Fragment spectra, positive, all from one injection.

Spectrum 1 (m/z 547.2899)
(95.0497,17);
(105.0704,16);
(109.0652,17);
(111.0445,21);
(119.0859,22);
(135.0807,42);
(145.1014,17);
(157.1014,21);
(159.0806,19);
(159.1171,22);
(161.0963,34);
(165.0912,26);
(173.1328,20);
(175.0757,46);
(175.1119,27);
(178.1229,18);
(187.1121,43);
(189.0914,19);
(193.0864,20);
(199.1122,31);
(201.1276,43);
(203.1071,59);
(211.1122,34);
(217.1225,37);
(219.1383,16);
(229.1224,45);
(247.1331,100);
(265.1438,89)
Small ions: 173.1328 C13H17+, 159.1171 C12H15+, 157.1014 C12H13+, 145.1014 C11H13+, 119.0859 C9H11+, 109.0652 C7H9O+, 105.0704 C8H9+, 95.0497 C6H7O+. tR 9.8 min.

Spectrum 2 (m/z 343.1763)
(70.0658,16) (C4H8N+);
(116.0710,5) (C5H10NO2+);
(130.0653,50) (C9H8N+);
(151.0867,3);
(168.1133,100) (C8H14N3O+);
(214.1187,98) (C9H16N3O3+)
C18H23N4O3+; most likely C18H22N4O3 as [M+H]+. No structure assigned. tR 9.9 min.

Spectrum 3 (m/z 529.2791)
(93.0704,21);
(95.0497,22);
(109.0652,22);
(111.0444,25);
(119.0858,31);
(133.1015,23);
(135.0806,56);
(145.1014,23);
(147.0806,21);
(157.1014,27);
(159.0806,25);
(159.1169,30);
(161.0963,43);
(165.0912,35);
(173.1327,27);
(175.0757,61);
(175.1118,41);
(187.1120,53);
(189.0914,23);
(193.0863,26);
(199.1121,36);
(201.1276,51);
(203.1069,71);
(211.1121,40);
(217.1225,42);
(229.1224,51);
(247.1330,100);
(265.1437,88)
Possibly a dimer of the ion at 265.1437. Small ions: 173.1327 C13H17+, 159.1169 C12H15+, 157.1014 C12H13+, 145.1014 C11H13+, 133.1015 C10H13+, 119.0858 C9H11+, 109.0652 C7H9O+, 95.0497 C6H7O+, 93.0704 C7H9+. tR 9.8 min.

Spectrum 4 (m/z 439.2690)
(70.0660,4);
(71.0500,4) (C4H7O+);
(86.0971,3);
(91.0548,7) (C7H7+);
(105.0704,5) (C8H9+);
(125.0601,4) (C7H9O2+);
(131.0859,10) (C10H11+);
(133.1014,100) (C10H13+);
(147.1171,13) (C11H15+);
(151.1120,17) (C10H15O+);
(155.0705,5) (C8H11O3+);
(175.1120,17) (C12H15O+);
(193.1227,38) (C12H17O2+);
(211.1331,11) (C12H19O3+);
(213.1238,9)
Best ion formula, uncertain: C24H39O7+. Another ion of the same compound would help confirm this. tR 9.8 min.

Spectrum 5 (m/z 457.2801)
(67.0550,4) (C5H7+);
(70.0659,5);
(71.0499,15) (C4H7O+);
(86.0970,6);
(91.0547,7) (C7H7+);
(105.0703,3);
(107.0859,3);
(125.0600,4) (C7H9O2+);
(131.0858,12) (C10H11+);
(133.1013,100) (C10H13+);
(147.1170,15) (C11H15+);
(149.1326,4) (C11H17+);
(151.1119,16) (C10H15O+);
(155.0704,4) (C8H11O3+);
(165.1276,4);
(175.1119,27) (C12H15O+);
(193.1225,85) (C12H17O2+);
(211.1329,29) (C12H19O3+);
(229.1552,7)
Best ion formula, uncertain: C24H41O8+. tR 9.8 min.

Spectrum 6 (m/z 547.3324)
(87.0447,11) (C4H7O2+);
(89.0603,100) (C4H9O2+);
(133.0861,37) (C6H13O3+);
(177.1125,4)
Likely dodecaethylene glycol, OCCOCCOCCOCCOCCOCCOCCOCCOCCOCCOCCOCCO (C24H50O13, [M+H]+). tR 9.9 min.
Ranked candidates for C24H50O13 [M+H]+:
dodecaethylene glycol, OCCOCCOCCOCCOCCOCCOCCOCCOCCOCCOCCOCCO 0.84
other 0.16

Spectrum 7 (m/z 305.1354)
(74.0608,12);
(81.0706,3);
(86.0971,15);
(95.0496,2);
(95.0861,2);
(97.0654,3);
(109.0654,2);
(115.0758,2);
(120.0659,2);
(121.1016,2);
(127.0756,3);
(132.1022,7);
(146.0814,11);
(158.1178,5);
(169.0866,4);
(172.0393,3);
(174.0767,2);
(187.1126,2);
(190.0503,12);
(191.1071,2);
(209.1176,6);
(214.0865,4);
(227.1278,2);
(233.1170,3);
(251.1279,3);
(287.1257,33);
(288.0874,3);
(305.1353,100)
Neutral losses: H2O to 287.1257. Small ions: 146.0814 C6H12NO3+, 121.1016 C9H13+, 120.0659 C4H10NO3+, 109.0654 C7H9O+, 97.0654 C6H9O+, 95.0861 C7H11+, 95.0496 C6H7O+, 86.0971 C5H12N+, 81.0706 C6H9+, 74.0608 C3H8NO+. tR 9.8 min.

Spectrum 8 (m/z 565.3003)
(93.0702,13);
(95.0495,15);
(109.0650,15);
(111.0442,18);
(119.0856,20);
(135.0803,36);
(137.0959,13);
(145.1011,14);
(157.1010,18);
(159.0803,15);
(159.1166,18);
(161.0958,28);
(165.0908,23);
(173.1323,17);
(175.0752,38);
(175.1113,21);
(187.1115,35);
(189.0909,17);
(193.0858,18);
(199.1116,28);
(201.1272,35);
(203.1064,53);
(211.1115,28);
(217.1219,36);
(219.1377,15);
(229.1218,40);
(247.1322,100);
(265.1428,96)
Small ions: 145.1011 C11H13+, 119.0856 C9H11+, 93.0702 C7H9+. tR 9.8 min.

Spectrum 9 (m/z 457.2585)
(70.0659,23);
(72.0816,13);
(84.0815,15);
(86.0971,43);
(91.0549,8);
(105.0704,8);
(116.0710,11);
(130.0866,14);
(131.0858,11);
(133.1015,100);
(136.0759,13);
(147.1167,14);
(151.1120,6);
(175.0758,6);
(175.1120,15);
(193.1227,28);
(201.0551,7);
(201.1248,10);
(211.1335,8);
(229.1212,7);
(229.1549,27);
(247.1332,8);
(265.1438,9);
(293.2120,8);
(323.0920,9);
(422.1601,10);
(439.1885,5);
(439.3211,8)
Small ions: 147.1167 C11H15+, 133.1015 C10H13+, 131.0858 C10H11+, 116.0710 C5H10NO2+, 105.0704 C8H9+, 91.0549 C7H7+, 86.0971 C5H12N+, 84.0815 C5H10N+, 72.0816 C4H10N+, 70.0659 C4H8N+. tR 9.8 min.

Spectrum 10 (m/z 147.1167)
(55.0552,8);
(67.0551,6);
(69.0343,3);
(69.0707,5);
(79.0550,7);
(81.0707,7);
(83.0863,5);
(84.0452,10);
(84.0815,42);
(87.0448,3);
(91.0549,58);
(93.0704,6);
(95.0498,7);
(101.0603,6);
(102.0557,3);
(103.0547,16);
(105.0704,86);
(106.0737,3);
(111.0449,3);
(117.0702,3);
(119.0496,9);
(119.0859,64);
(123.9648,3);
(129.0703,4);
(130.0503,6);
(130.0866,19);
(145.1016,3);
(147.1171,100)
Neutral losses: C2H4 to 119.0859, C3H6 to 105.0704, C4H8 to 91.0549. Small ions: 119.0859 C9H11+, 105.0704 C8H9+, 103.0547 C8H7+, 93.0704 C7H9+, 91.0549 C7H7+, 83.0863 C6H11+, 81.0707 C6H9+, 79.0550 C6H7+, 69.0707 C5H9+, 67.0551 C5H7+, 55.0552 C4H7+. tR 9.8 min.

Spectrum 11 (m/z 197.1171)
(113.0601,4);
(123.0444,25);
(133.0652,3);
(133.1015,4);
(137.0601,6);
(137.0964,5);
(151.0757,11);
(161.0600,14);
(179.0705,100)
The ion is C11H17O3+. Much of the strong signal is not assigned to this ion. tR 9.8 min.

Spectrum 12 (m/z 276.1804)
(60.0453,6) (C2H6NO+);
(69.0707,8) (C5H9+);
(81.0706,7) (C6H9+);
(86.0971,35) (C5H12N+);
(106.0504,8) (C3H8NO3+);
(107.0496,18) (C7H7O+);
(135.1171,6) (C10H15+);
(136.0759,100) (C8H10NO+);
(142.0501,6) (C6H8NO3+);
(149.1327,15) (C11H17+);
(159.1171,6) (C12H15+);
(160.0607,12) (C6H10NO4+);
(171.1132,19);
(177.1277,15) (C12H17O+);
(194.1178,6) (C11H16NO2+);
(195.1384,14) (C12H19O2+);
(204.1387,9) (C13H18NO+);
(205.1228,7) (C13H17O2+);
(212.1287,9) (C11H18NO3+);
(212.1648,8) (C12H22NO2+);
(223.0972,10);
(223.1326,7);
(232.1335,8);
(233.0925,6);
(240.1597,40) (C13H22NO3+);
(249.1602,19);
(258.1704,24) (C13H24NO4+);
(276.1816,12) (precursor)
C13H26NO5+; most likely C13H25NO5 as [M+H]+. No structure assigned. tR 9.9 min.

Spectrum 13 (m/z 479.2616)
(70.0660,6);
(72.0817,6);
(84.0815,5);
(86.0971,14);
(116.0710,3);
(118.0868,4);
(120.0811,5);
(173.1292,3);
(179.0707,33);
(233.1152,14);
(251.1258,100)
Small ions: 120.0811 C8H10N+, 86.0971 C5H12N+, 72.0817 C4H10N+, 70.0660 C4H8N+. tR 9.8 min.

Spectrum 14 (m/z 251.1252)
(59.0500,3) (C3H7O+);
(81.0705,2) (C6H9+);
(83.0499,2) (C5H7O+);
(93.0706,2) (C7H9+);
(95.0498,3) (C6H7O+);
(97.0652,2) (C6H9O+);
(107.0861,2) (C8H11+);
(109.0653,2) (C7H9O+);
(120.0576,3) (C8H8O+•);
(121.0290,2) (C7H5O2+);
(125.0602,4) (C7H9O2+);
(128.1437,3);
(131.0857,3) (C10H11+);
(133.1012,3) (C10H13+);
(137.0459,4);
(139.0396,2) (C7H7O3+);
(145.1017,2) (C11H13+);
(153.0700,2);
(173.0965,3) (C12H13O+);
(187.1118,3);
(191.1069,2) (C12H15O2+);
(205.0497,2);
(205.1223,2);
(223.0948,4) (C10H16NaO4+);
(233.0935,2);
(233.1151,26) (C12H18NaO3+);
(234.0756,2);
(251.1257,100) (precursor)
Tentatively the lipid FA 12:2;O2 (C12H20O4, [M+Na]+). This scan alone may not settle the call. tR 9.8 min.

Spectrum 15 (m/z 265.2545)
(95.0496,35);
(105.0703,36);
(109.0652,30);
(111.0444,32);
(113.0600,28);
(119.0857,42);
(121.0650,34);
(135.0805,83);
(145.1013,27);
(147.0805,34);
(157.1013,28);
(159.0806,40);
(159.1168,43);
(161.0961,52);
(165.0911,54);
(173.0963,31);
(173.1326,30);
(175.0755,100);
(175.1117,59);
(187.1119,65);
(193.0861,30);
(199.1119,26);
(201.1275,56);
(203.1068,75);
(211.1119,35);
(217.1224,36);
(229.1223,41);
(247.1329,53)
Small ions: 95.0496 C6H7O+. tR 9.8 min.

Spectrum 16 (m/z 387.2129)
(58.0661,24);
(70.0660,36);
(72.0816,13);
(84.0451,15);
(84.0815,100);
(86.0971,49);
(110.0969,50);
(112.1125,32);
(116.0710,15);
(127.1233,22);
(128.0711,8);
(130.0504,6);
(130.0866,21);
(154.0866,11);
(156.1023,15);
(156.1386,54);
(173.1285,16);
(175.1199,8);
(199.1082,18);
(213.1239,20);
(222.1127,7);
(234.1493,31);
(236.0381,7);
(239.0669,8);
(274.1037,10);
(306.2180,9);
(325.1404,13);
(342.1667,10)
Small ions: 130.0504 C5H8NO3+, 127.1233 C7H15N2+, 116.0710 C5H10NO2+, 112.1125 C7H14N+, 110.0969 C7H12N+, 86.0971 C5H12N+, 84.0815 C5H10N+, 84.0451 C4H6NO+, 72.0816 C4H10N+, 70.0660 C4H8N+, 58.0661 C3H8N+. Formula candidates: C18H31N2O7+ 0.49. tR 9.7 min.

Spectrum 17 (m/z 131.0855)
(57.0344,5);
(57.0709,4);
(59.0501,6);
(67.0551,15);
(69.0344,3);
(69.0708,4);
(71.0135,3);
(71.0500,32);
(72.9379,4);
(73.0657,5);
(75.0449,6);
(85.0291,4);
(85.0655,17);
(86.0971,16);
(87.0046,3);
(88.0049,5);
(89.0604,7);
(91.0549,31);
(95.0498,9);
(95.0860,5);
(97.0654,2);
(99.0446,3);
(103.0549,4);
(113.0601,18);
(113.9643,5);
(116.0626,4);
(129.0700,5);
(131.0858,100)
Neutral losses: C2H4 to 103.0549. Small ions: 129.0700 C10H9+, 103.0549 C8H7+, 95.0860 C7H11+, 91.0549 C7H7+, 69.0708 C5H9+, 67.0551 C5H7+, 57.0709 C4H9+. tR 9.8 min.

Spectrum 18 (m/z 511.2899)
(91.0548,8) (C7H7+);
(93.0704,5) (C7H9+);
(105.0703,8) (C8H9+);
(109.0653,5) (C7H9O+);
(119.0859,8) (C9H11+);
(131.0858,12) (C10H11+);
(133.1014,100) (C10H13+);
(135.0807,7) (C9H11O+);
(147.1171,15) (C11H15+);
(149.0964,5) (C10H13O+);
(151.1120,16) (C10H15O+);
(155.0705,6) (C8H11O3+);
(157.1014,6) (C12H13+);
(161.0964,6) (C11H13O+);
(165.0913,5) (C10H13O2+);
(175.0759,8) (C11H11O2+);
(175.1120,21) (C12H15O+);
(187.1121,7) (C13H15O+);
(193.1226,37) (C12H17O2+);
(199.1122,9) (C14H15O+);
(201.1277,8) (C14H17O+);
(203.1070,12) (C13H15O2+);
(211.1122,7) (C15H15O+);
(211.1333,10) (C12H19O3+);
(217.1225,8) (C14H17O2+);
(229.1225,10) (C15H17O2+);
(247.1331,24) (C15H19O3+);
(265.1438,26) (C15H21O4+)
Best ion formula, uncertain: C27H43O9+. tR 9.8 min.

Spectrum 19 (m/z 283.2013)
(70.0660,3);
(82.0658,100) (C5H8N+);
(84.0814,96) (C5H10N+);
(89.0603,15);
(98.0606,6) (C5H8NO+);
(130.0865,31) (C6H12NO2+);
(133.0862,4);
(154.1229,10) (C9H16NO+);
(156.1387,8) (C9H18NO+);
(168.1385,5) (C10H18NO+);
(188.0709,4);
(202.1594,7) (C14H20N+);
(219.1859,36) (C14H23N2+);
(237.1964,58) (C14H25N2O+);
(247.1327,4);
(283.2014,23) (precursor)
The ion is C15H27N2O3+. Likely class: Carboxylic acids and derivatives. This scan alone may not settle the call. tR 9.9 min.

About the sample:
Source: Mus musculus
Instrument: Q-Exactive
Study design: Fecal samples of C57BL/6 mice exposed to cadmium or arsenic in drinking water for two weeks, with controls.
Material: feces
Strain: C57BL/6
Method: nanoLC Q-Exactive positive DDA
Medium: drinking water
Time: 2 weeks exposure
Project: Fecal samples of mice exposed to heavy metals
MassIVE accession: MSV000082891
